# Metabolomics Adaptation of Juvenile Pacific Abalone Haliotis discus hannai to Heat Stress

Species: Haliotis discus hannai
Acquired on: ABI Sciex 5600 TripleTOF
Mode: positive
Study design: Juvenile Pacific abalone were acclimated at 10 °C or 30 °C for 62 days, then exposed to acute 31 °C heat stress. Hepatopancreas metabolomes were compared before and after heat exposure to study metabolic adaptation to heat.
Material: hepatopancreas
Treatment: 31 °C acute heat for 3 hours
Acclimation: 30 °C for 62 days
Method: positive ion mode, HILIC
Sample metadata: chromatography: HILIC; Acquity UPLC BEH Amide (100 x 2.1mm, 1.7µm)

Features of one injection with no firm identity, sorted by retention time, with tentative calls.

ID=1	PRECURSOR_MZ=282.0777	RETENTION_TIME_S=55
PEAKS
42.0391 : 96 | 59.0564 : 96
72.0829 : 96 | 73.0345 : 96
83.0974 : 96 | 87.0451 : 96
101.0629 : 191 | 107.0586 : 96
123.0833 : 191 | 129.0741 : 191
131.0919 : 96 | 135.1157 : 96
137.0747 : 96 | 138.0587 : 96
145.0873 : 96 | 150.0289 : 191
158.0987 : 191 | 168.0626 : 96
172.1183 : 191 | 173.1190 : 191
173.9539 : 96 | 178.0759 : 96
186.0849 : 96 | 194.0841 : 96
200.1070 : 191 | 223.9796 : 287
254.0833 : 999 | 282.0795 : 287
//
Low-mass fragments fit 87.0451 C4H7O2+, 72.0829 C4H10N+. No confident formula. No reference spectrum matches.

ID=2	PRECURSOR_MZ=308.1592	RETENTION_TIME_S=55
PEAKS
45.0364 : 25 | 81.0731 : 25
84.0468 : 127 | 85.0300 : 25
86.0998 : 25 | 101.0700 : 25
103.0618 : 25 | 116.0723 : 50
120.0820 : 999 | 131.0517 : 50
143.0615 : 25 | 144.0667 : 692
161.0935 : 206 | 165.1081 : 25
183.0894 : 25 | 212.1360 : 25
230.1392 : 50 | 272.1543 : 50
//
C15H22N3O4+; most likely C15H21N3O4 as [M+H]+. No structure assigned. Estimated probability 0.83.
Ranked candidates for C15H21N3O4 [M+H]+: COC(=O)C(CCC(N)=O)NC(=O)C(N)Cc1ccccc1 (in silico) (15%); something else (85%)
Peak assignments: m/z 116.0723 C5H10NO2+; m/z 120.0820 C8H10N+; m/z 131.0517 C9H7O+; m/z 144.0667 C6H10NO3+; m/z 161.0935 C6H13N2O3+; m/z 230.1392 C11H20NO4+

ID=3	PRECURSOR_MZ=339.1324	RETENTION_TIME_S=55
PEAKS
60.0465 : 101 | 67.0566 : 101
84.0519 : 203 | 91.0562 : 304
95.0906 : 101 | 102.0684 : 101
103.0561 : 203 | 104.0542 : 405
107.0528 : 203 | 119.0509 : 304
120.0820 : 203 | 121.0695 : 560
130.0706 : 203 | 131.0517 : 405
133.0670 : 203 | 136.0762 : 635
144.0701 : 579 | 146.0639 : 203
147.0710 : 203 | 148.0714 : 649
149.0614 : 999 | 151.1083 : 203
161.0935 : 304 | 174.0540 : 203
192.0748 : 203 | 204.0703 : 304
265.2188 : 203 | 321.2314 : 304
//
The ion is C19H19N2O4+. This scan alone may not settle the call.

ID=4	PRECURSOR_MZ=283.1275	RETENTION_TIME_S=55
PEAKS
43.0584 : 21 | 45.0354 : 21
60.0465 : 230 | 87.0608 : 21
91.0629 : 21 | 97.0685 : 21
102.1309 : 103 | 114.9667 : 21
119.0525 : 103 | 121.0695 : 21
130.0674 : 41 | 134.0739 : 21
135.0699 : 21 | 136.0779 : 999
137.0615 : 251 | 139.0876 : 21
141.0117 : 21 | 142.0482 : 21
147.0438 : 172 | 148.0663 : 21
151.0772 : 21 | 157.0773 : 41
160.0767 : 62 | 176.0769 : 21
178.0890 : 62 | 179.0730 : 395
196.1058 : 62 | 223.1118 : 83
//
C13H19N2O5+; most likely C13H18N2O5 as [M+H]+. No structure assigned. Likely class: Carboxylic acids and derivatives. Estimated probability 0.75.
Peak assignments: m/z 130.0674 C9H8N+; m/z 136.0779 C8H10NO+; m/z 137.0615 C8H9O2+; m/z 147.0438 C9H7O2+; m/z 157.0773 C10H9N2+; m/z 160.0767 C10H10NO+; m/z 178.0890 C10H12NO2+; m/z 179.0730 C10H11O3+

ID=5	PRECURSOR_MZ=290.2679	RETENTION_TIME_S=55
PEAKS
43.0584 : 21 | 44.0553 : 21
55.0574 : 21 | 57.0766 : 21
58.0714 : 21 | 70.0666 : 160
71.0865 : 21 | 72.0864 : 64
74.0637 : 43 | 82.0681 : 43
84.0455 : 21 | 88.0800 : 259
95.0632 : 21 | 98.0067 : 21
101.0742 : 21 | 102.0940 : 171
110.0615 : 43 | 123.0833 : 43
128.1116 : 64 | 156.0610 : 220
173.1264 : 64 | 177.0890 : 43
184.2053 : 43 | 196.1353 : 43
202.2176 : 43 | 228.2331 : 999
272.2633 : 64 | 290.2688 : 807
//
Tentative composition C16H36NO3+. Another ion of the same compound would help confirm this. Estimated probability 0.85.
Peak assignments: m/z 70.0666 C4H8N+; m/z 202.2176 C12H28NO+; m/z 228.2331 C14H30NO+; m/z 290.2688 C16H36NO3+ precursor

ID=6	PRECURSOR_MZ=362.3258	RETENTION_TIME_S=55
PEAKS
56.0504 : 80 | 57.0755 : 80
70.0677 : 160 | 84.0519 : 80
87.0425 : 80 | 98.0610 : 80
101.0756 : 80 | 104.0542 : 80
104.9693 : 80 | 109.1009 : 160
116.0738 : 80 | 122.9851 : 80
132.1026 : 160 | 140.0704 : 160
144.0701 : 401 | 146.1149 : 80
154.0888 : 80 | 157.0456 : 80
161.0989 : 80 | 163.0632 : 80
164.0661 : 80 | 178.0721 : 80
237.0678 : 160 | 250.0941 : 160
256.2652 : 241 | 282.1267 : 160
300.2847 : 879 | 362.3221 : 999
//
Low-mass fragments fit 154.0888 C8H12NO2+, 56.0504 C3H6N+. No confident formula. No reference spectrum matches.

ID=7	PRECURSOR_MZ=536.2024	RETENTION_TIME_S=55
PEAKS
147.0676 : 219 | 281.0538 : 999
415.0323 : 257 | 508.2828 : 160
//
Reads as siloxane background ion. Estimated probability 0.95.

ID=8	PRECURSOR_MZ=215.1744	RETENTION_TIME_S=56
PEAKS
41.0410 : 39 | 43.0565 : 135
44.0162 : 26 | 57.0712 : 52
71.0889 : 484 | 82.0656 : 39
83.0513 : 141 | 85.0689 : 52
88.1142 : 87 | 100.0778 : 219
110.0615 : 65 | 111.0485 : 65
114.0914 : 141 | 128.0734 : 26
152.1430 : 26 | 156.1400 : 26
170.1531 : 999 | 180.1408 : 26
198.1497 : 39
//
Low-mass fragments fit 88.1142 C5H14N+. No confident formula. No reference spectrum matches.

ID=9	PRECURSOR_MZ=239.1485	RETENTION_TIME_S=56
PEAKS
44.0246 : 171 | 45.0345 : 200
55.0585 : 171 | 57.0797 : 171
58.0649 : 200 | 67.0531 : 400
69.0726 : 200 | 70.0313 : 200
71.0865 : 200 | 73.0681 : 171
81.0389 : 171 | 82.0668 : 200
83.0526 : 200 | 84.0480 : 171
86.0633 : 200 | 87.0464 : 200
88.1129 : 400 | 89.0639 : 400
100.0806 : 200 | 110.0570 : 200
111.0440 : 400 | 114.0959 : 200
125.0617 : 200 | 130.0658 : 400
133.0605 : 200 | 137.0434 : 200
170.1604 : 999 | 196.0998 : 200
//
Tentative composition C10H23O6+. The call may need more than this one scan. Much of the strong signal is not assigned to this ion.

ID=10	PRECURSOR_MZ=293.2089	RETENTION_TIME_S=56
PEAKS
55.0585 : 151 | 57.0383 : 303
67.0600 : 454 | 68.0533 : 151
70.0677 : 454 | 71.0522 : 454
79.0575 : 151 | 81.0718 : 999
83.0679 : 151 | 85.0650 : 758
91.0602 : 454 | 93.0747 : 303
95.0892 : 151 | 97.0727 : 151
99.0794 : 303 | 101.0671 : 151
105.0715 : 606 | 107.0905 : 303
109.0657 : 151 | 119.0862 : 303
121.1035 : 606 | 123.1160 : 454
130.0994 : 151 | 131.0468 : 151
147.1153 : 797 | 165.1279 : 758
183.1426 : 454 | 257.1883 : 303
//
The ion is C18H29O3+. This scan alone may not settle the call. Much of the strong signal is not assigned to this ion.

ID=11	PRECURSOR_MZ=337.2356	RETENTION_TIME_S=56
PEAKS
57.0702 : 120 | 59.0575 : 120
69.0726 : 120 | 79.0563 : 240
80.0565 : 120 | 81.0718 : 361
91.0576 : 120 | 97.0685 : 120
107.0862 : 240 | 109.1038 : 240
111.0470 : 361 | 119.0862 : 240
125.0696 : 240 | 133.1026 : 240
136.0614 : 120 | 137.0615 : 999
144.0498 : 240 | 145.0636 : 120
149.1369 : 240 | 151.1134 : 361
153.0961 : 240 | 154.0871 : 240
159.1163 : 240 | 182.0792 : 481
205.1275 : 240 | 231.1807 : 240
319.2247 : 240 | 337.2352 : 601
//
Low-mass fragments fit 133.1026 C10H13+, 81.0718 C6H9+, 79.0563 C6H7+, 57.0702 C4H9+. No confident formula. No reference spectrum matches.

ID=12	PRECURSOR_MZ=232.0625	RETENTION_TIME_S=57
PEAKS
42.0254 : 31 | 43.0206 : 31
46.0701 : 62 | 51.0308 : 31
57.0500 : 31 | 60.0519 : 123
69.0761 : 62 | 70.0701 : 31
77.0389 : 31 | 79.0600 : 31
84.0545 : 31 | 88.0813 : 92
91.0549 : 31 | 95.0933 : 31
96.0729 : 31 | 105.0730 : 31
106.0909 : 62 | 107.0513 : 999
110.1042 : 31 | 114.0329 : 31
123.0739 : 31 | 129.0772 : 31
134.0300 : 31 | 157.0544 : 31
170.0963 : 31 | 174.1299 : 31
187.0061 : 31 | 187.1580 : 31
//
Ranked ion formulas (unconfirmed): C9H14NO4S+, score 0.10. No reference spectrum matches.

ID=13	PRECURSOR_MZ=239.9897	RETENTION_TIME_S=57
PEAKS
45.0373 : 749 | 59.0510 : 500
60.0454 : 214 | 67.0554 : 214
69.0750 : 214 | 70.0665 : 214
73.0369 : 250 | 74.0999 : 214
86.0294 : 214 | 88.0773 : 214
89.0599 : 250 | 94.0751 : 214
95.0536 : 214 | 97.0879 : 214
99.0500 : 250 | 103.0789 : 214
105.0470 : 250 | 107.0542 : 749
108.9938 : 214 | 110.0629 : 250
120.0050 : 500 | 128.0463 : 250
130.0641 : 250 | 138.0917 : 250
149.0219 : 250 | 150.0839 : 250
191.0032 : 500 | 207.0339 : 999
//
Low-mass fragments fit 60.0454 C2H6NO+. No confident formula. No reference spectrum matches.

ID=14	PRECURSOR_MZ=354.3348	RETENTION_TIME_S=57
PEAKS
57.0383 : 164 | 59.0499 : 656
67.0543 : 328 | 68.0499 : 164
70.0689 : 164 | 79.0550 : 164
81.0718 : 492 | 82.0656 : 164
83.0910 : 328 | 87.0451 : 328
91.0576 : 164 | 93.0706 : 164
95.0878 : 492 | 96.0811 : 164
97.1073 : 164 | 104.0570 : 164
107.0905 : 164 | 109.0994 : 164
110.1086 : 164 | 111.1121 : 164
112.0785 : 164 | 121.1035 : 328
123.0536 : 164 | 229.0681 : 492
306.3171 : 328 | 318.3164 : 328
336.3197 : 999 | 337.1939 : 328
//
The ion is C22H44NO2+. This scan alone may not settle the call.

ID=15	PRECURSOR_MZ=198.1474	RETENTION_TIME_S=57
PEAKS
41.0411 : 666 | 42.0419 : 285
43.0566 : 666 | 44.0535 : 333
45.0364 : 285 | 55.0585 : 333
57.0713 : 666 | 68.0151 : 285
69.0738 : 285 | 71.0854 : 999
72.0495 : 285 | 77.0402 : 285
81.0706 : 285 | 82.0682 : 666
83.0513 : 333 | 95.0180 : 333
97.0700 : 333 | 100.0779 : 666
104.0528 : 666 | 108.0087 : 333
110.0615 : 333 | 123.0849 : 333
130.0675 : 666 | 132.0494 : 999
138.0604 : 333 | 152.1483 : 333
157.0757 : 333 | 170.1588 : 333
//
Tentative composition C11H20NO2+. Much of the strong signal is not assigned to this ion.

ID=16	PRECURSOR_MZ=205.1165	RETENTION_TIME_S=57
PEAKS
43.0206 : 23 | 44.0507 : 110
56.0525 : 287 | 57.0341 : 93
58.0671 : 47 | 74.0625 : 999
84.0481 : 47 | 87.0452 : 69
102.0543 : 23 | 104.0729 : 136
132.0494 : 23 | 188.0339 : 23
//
No confident formula. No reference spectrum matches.

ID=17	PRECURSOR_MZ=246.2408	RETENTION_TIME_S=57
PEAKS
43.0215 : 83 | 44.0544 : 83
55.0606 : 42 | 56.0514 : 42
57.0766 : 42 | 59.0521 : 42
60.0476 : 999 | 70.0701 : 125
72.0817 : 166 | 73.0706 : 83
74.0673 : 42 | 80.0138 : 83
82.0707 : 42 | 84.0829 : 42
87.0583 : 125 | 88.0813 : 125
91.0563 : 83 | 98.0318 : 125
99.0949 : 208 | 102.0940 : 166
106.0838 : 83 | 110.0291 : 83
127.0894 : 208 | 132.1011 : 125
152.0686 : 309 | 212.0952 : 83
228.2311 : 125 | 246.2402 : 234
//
Tentative composition C14H32NO2+. This scan alone may not settle the call. Much of the strong signal is not assigned to this ion.

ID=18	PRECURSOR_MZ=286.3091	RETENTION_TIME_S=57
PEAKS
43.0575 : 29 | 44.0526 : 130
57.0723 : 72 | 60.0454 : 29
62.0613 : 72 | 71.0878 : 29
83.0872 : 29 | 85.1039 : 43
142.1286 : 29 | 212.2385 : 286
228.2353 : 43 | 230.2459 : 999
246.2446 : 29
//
Tentative composition C18H40NO+. The call may need more than this one scan.

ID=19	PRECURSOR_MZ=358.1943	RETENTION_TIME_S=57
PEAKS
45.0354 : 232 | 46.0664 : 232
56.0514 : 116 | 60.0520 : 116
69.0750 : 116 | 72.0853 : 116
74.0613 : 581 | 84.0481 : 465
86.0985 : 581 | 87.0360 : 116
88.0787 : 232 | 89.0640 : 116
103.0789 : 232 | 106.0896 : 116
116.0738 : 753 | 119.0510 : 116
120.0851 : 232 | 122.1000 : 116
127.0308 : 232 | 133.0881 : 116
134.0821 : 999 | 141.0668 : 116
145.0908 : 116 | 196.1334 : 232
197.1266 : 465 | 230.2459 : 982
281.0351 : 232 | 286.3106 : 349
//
Tentative composition C16H28N3O6+. The call may need more than this one scan.
